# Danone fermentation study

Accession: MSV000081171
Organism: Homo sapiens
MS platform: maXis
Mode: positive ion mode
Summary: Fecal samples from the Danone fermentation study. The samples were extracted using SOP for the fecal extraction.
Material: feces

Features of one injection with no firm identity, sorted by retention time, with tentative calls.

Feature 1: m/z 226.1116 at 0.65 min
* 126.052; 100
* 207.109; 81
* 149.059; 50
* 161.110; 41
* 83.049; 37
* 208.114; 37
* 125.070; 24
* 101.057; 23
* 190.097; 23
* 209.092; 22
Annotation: Unassigned.

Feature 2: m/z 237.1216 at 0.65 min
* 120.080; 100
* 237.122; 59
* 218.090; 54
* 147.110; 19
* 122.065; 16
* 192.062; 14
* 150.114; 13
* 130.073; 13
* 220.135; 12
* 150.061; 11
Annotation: Neutral losses: C2H7N to 192.062. Low-mass fragments fit 120.080 C8H10N+.

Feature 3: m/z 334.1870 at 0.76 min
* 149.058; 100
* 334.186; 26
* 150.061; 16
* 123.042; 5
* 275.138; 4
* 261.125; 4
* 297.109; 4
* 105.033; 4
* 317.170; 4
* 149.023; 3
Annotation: No annotation.

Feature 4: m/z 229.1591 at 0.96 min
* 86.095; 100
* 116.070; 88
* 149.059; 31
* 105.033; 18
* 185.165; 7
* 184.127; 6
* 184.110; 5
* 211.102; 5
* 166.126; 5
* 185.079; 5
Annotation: Not annotated.

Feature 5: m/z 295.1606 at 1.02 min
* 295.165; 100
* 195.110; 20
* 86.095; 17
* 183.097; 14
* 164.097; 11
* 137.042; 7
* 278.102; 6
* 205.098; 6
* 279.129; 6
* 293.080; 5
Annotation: No annotation.

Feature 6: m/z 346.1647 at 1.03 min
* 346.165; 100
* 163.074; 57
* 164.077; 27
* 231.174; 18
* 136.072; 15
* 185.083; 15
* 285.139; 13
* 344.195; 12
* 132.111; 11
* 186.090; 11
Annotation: C19H24NO5+; most likely C19H23NO5 as [M+H]+. No structure assigned.

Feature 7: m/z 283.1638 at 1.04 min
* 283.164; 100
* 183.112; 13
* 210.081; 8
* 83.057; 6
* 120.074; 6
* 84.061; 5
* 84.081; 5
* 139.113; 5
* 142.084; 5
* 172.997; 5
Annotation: Low-mass fragments fit 84.081 C5H10N+.

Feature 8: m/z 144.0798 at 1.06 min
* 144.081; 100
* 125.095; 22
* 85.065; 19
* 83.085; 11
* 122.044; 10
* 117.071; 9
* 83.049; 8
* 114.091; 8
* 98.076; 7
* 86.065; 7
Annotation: Low-mass fragments fit 85.065 C5H9O+, 83.049 C5H7O+.

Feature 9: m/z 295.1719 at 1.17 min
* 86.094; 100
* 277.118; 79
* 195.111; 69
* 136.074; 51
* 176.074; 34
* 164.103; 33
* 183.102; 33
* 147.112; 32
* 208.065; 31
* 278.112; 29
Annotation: Low-mass fragments fit 147.112 C6H15N2O2+.

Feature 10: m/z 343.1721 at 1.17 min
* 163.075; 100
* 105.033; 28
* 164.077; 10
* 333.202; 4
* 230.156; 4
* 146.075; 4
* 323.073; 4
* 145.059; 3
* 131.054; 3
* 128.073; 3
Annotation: Candidate ion formulas, none certain: C21H27O2S+, score 0.19.

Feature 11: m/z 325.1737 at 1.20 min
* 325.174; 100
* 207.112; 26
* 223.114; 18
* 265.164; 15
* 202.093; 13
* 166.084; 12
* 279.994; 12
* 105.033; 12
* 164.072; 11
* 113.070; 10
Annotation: Low-mass fragments fit 113.070 C5H9N2O+.

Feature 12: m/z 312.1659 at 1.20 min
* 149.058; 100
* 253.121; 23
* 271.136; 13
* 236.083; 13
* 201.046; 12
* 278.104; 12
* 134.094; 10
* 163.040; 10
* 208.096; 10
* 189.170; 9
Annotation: Not annotated.

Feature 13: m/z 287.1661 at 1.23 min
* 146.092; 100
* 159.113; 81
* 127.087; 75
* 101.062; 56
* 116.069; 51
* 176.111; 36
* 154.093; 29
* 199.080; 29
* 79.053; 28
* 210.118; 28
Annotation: Unknown.

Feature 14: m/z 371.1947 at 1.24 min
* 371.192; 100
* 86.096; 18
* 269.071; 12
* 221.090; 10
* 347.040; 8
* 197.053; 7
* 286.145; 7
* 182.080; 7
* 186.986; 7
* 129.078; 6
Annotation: Low-mass fragments fit 86.096 C5H12N+.

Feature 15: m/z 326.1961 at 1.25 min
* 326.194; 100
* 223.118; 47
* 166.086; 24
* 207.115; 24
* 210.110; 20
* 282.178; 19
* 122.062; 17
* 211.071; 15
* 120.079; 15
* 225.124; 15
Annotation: Unassigned.

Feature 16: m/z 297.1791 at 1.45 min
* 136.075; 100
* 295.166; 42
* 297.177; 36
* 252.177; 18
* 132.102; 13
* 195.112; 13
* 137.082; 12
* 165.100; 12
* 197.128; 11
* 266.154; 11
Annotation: Low-mass fragments fit 137.082 C6H9N4+, 136.075 C8H10NO+, 132.102 C6H14NO2+.

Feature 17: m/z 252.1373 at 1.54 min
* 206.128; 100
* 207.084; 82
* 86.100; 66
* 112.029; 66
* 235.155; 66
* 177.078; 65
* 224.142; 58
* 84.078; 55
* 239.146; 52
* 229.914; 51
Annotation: Neutral losses: CO to 224.142.

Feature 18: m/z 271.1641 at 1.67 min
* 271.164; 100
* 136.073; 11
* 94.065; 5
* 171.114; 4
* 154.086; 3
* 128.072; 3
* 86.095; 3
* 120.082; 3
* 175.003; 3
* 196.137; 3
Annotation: Low-mass fragments fit 154.086 C8H12NO2+, 94.065 C6H8N+.

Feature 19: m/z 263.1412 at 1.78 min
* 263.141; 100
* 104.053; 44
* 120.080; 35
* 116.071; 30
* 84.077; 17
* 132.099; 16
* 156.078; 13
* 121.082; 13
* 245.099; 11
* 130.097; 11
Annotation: Unassigned.

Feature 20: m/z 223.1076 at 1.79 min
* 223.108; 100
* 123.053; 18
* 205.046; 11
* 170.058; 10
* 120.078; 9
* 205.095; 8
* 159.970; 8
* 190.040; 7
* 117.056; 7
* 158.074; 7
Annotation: Tentative composition C11H15N2O3+.

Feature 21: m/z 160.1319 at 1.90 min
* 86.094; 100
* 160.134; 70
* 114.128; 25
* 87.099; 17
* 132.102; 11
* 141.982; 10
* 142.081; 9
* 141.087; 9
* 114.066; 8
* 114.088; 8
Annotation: Low-mass fragments fit 132.102 C6H14NO2+, 114.128 C7H16N+.

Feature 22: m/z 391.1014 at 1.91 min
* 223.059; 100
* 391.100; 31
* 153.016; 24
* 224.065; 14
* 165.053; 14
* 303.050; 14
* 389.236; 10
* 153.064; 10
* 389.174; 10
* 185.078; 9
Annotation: Tentative composition C19H19O9+. This scan alone may not settle the call. (p = 0.79).
Fragment ions: 153.016: C7H5O4+; 223.059: C11H11O5+ (C8H8O4 lost); 391.100: C19H19O9+ (precursor)

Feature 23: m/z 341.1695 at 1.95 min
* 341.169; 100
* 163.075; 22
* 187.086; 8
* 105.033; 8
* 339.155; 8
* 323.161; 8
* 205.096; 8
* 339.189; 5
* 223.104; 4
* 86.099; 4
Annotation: Tentative composition C16H25N2O6+. This scan alone may not settle the call. (p = 0.78).
Fragment ions: 105.033: C7H5O+; 163.075: C10H11O2+ (C6H14N2O4 lost); 187.086: C11H11N2O+ (C5H14O5 lost); 205.096: C11H13N2O2+ (C5H12O4 lost); 341.169: C16H25N2O6+ (precursor)

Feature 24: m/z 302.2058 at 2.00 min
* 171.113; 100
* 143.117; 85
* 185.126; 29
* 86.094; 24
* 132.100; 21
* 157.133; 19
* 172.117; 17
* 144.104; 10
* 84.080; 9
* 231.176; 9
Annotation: C14H28N3O4+; most likely C14H27N3O4 as [M+H]+. No structure assigned. This scan alone may not settle the call. (p = 0.92).
Fragment ions: 84.080: C5H10N+; 143.117: C7H15N2O+ (C7H13NO3 lost); 157.133: C8H17N2O+ (C6H11NO3 lost); 171.113: C8H15N2O2+ (C6H13NO2 lost)

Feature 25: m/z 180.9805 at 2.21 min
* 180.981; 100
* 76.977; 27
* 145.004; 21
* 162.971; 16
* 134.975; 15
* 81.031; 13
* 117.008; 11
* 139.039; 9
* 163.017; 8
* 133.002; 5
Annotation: Neutral losses: HCl to 145.004, CH2O2 to 134.975.

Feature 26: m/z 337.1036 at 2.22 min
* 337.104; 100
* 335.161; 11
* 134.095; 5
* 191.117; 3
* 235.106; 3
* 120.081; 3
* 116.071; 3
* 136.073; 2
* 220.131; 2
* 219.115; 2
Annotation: Low-mass fragments fit 134.095 C9H12N+, 120.081 C8H10N+.

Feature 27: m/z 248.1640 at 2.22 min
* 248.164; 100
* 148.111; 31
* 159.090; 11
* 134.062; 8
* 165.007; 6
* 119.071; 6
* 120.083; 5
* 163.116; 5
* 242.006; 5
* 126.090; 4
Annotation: Tentative composition C15H22NO2+.

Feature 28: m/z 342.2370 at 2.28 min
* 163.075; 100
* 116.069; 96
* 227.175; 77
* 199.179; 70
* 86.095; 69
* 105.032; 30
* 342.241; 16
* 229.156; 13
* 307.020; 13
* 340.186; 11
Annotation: Tentatively Ile-Ile-Pro, CCC(C)C(N)C(=O)NC(C(=O)N1CCCC1C(=O)O)C(C)CC or a related isomer (C17H31N3O4, [M+H]+). (p = 0.52).
Possible structures for C17H31N3O4 [M+H]+ (probability): Ile-Ile-Pro, CCC(C)C(N)C(=O)NC(C(=O)N1CCCC1C(=O)O)C(C)CC, p=0.06; Ile-Leu-Pro, CCC(C)C(N)C(=O)NC(CC(C)C)C(=O)N1CCCC1C(=O)O, p=0.04; not listed, p=0.90
Fragment ions: 105.032: C5H3N3+•; 116.069: C5H10NO2+; 163.075: C10H11O2+ (C7H21N3O2 lost); 199.179: C11H23N2O+ (C6H9NO3 lost); 227.175: C12H23N2O2+ (C5H9NO2 lost); 229.156: C14H19N3+•; 342.241: C17H32N3O4+ (precursor)

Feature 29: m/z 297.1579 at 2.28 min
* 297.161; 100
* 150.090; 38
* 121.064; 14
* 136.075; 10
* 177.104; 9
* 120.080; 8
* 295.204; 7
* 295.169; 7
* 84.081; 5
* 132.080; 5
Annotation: Low-mass fragments fit 136.075 C8H10NO+, 132.080 C9H10N+, 121.064 C8H9O+, 120.080 C8H10N+.

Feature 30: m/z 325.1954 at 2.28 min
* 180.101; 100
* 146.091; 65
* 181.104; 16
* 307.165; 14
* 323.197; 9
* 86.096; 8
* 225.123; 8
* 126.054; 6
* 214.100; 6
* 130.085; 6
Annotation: Low-mass fragments fit 146.091 C5H12N3O2+, 126.054 C6H8NO2+, 86.096 C5H12N+.

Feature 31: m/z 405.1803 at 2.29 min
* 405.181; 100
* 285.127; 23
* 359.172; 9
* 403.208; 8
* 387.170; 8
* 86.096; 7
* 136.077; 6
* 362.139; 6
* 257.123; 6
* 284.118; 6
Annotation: C24H25N2O4+; most likely C24H24N2O4 as [M+H]+. No structure assigned.

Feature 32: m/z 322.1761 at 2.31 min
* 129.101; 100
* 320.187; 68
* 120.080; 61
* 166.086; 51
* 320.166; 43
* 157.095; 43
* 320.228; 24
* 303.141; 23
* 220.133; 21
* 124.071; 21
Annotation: C16H24N3O4+; most likely C16H23N3O4 as [M+H]+. No structure assigned.

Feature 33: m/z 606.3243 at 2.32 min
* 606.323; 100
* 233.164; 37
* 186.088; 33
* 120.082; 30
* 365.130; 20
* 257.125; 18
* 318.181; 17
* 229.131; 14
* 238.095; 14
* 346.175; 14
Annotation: Tentative composition C28H44N7O8+. (p = 0.57).
Fragment ions: 229.131: C12H15N5+•; 233.164: C14H21N2O+; 238.095: C12H10N6+•; 346.175: C18H24N3O4+; 365.130: C15H19N5O6+•; 606.323: C28H44N7O8+ (precursor)

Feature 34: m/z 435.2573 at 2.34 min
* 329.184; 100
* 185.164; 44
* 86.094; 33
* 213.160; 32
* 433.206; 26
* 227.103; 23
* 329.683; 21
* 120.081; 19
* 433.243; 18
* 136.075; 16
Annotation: Low-mass fragments fit 136.075 C8H10NO+, 120.081 C8H10N+.
